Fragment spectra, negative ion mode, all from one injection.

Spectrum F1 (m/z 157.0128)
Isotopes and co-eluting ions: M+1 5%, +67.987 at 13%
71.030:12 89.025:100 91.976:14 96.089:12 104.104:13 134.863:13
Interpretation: Best ion formula, uncertain: C5H2N4NaO-. Another ion of the same compound would help confirm this. Much of the strong signal is not assigned to this ion. Retention 16.8 min. Collision energy 53.

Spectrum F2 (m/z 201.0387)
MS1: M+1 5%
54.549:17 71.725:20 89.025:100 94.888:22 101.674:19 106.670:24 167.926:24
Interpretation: Best ion formula, uncertain: C7H6N4NaO2-. Another ion of the same compound would help confirm this. Much of the strong signal is not assigned to this ion. Retention 16.8 min. Collision energy 53.

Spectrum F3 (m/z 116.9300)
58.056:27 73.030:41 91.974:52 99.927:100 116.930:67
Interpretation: Reads as inorganic or metal-containing ion. This scan alone may not settle the call. Estimated probability 0.78. The spectrum may be mixed. Retention 16.8 min. Collision energy 53.

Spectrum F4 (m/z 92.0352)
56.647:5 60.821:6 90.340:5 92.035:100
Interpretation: Best ion formula, uncertain: C2H6NO3-. This scan alone may not settle the call. Retention 16.9 min. Collision energy 53.

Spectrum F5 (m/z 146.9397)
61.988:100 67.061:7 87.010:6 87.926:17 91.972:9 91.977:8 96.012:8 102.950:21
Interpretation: Reads as inorganic or metal-containing ion. Estimated probability 0.80. The spectrum may be mixed. Retention 16.9 min. Collision energy 53.

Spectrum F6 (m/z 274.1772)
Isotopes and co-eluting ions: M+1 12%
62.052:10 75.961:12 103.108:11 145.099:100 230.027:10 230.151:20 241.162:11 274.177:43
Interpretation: Best ion formula, uncertain: C12H24N3O4-. This scan alone may not settle the call. Estimated probability 0.80. Retention 16.9 min. Collision energy 53.
Assigned peaks: 274.177 C12H24N3O4- (precursor); 145.099 C6H13N2O2- loss of C6H11NO2

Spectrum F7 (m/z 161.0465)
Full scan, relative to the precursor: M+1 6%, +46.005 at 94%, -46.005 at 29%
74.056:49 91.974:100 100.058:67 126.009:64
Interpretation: Best ion formula, uncertain: C7H5N4O-. Another ion of the same compound would help confirm this. Much of the strong signal is not assigned to this ion. Retention 16.9 min. Collision energy 53.

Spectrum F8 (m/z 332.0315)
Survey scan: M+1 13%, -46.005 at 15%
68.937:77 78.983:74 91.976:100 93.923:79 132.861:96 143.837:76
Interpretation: Reads as inorganic or metal-containing ion. Estimated probability 0.65. Retention 16.9 min. Collision energy 53.

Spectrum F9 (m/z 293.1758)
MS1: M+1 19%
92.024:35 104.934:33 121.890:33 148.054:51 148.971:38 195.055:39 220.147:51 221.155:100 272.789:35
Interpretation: Likely CC(C)(C)C1=CC(O)(CCC(=O)O)C=C(C(C)(C)C)C1=O (C17H26O4, [M-H]-). Much of the strong signal is not assigned to this ion. Retention 16.9 min. Collision energy 53.

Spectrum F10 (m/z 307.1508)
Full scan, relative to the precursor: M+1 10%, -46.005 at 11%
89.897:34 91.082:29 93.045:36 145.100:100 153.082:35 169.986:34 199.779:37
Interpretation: Best ion formula, uncertain: C12H23N2O7-. This scan alone may not settle the call. Much of the strong signal is not assigned to this ion. Retention 17.0 min. Collision energy 53.

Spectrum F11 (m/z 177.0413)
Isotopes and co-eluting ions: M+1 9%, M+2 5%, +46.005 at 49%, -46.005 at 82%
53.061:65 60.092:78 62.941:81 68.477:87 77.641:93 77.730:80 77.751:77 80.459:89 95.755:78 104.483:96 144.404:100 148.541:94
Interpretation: Best ion formula, uncertain: C7H5N4O2-. Much of the strong signal is not assigned to this ion. Retention 17.0 min. Collision energy 53.

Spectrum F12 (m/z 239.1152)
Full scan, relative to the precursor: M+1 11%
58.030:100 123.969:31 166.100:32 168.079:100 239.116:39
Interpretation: Likely Anserine, Cn1cncc1CC(NC(=O)CCN)C(=O)O (C10H16N4O3, [M-H]-). Estimated probability 0.73. Retention 17.0 min. Collision energy 53.
Assigned peaks: 239.116 C10H15N4O3- (precursor); 168.079 C7H10N3O2- loss of C3H5NO; 166.100 C8H12N3O- loss of C2H3NO2; 58.030 C2H4NO- loss of C8H11N3O2
Structure candidates for C10H16N4O3 [M-H]-, most likely first: Anserine, Cn1cncc1CC(NC(=O)CCN)C(=O)O 0.73; Balenine, Cn1cnc(CC(NC(=O)CCN)C(=O)O)c1 0.12; other 0.15

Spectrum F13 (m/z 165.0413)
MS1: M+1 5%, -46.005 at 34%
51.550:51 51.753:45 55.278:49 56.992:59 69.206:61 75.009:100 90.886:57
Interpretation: Best ion formula, uncertain: C6H5N4O2-. Much of the strong signal is not assigned to this ion. Retention 17.0 min. Collision energy 53.

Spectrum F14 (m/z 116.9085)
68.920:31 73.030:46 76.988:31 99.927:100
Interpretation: Reads as inorganic or metal-containing ion. Estimated probability 0.65. The spectrum may be mixed. Retention 17.1 min. Collision energy 53.

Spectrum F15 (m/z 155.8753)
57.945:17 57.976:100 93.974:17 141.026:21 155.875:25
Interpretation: Reads as inorganic or metal-containing ion. Estimated probability 0.65. Retention 17.1 min. Collision energy 53.

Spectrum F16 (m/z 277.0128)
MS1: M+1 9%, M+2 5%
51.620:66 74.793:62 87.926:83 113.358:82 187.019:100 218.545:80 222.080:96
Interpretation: Best ion formula, uncertain: C8H9N2O7S-. Much of the strong signal is not assigned to this ion. Retention 17.2 min. Collision energy 53.

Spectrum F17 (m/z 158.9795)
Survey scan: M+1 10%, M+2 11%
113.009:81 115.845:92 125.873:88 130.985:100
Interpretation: Reads as inorganic or metal-containing ion. Estimated probability 0.65. Retention 17.3 min. Collision energy 53.

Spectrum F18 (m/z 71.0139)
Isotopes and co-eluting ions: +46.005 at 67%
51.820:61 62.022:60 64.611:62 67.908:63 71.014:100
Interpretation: Best ion formula, uncertain: C3H3O2-. Another ion of the same compound would help confirm this. Much of the strong signal is not assigned to this ion. Retention 17.3 min. Collision energy 53.

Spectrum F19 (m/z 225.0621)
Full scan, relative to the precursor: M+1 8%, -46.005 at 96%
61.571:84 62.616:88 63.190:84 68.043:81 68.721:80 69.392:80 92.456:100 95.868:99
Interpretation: Best ion formula, uncertain: C8H9N4O4-. Another ion of the same compound would help confirm this. Much of the strong signal is not assigned to this ion. Retention 17.4 min. Collision energy 53.

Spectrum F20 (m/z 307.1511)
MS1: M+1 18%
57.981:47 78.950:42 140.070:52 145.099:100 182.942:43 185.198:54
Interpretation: [M-H]- of C12H24N2O7; best candidate, uncertain: fructosyl-lysine, NC(CCCCNCC(=O)C(O)C(O)C(O)CO)C(=O)O. Much of the strong signal is not assigned to this ion. Retention 17.4 min. Collision energy 53.

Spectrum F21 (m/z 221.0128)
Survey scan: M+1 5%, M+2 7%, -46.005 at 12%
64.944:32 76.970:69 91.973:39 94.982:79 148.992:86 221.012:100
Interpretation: Reads as inorganic or metal-containing ion. Estimated probability 0.80. Retention 17.4 min. Collision energy 53.

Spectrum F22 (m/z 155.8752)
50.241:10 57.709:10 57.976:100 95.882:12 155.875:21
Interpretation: Reads as inorganic or metal-containing ion. This scan alone may not settle the call. Estimated probability 0.78. Retention 17.5 min. Collision energy 53.

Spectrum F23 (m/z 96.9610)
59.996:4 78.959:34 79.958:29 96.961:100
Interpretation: Reads as inorganic or metal-containing ion. This scan alone may not settle the call. Estimated probability 0.78. Retention 17.5 min. Collision energy 53.

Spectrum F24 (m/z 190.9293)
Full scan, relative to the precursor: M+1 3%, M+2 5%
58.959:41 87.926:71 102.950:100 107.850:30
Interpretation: Reads as inorganic or metal-containing ion. Estimated probability 0.65. Retention 17.5 min. Collision energy 53.

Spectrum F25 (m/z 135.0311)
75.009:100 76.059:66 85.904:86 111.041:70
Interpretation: Ion formula C5H3N4O-; adduct and structure open. The spectrum may be mixed. Retention 17.5 min. Collision energy 53.

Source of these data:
Organism or sample type: Rattus norvegicus
Instrument: Thermo Q Exactive Orbitrap
Time: 3 weeks treatment
Health: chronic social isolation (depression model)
Material: serum
Treatment: vehicle (saline)
Run details: group: Chronic social isolation; chromatography: HILIC; SeQuant ZIC-HILIC (150 x 2.1mm,5um)
Dataset: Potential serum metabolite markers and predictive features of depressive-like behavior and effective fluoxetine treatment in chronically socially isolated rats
